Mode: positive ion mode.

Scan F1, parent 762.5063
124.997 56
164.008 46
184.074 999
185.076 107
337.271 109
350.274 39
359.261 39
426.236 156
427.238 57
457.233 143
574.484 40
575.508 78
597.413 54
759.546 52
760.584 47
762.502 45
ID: Best ion formula, uncertain: C41H74NNaO8P+. Another ion of the same compound would help confirm this. (p = 0.76). RT = 9.5 min.
Peak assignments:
  164.008 = C2H8NNaO4P+
  426.236 = C20H38NNaO5P+
  762.502 = C41H74NNaO8P+ (precursor)

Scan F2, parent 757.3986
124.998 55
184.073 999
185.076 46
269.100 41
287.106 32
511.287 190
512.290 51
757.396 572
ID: No confident match or formula. RT = 8.5 min

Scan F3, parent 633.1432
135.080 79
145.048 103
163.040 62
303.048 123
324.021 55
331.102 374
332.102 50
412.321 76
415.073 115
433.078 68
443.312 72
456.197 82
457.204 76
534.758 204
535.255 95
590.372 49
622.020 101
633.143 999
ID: Likely formula C27H30O16 ([M+Na]+, ion C27H30NaO16+). RT = 3.8 min

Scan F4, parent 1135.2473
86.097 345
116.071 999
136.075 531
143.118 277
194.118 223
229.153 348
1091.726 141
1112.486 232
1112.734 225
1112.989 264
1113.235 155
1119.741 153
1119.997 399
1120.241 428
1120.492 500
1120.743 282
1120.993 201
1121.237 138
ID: Fragments with one fitting formula: 116.071 C5H10NO2+, 86.097 C5H12N+. Often a marker: 86.097 (leucine or isoleucine immonium); isomers are possible. RT = 5.1 min

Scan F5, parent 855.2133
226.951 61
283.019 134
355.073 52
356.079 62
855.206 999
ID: Reads as siloxane background ion. A better scan would help confirm this. (p = 0.92). RT = 10.9 min

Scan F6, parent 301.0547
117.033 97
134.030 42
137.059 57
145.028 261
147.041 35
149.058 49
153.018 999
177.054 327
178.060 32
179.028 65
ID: Tentative formulas, best first: C11H10N4NaO5+ 0.08. RT = 4.9 min

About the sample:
Source given for the study: food metagenome
Mass spectrometer: maXis
Study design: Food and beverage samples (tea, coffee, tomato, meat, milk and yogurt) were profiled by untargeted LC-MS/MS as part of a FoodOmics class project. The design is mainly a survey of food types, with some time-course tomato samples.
Run details: extract: ethanol; time: Day 1; material: tomato; method: C18 reversed-phase UHPLC, maXis Impact, positive mode
Project: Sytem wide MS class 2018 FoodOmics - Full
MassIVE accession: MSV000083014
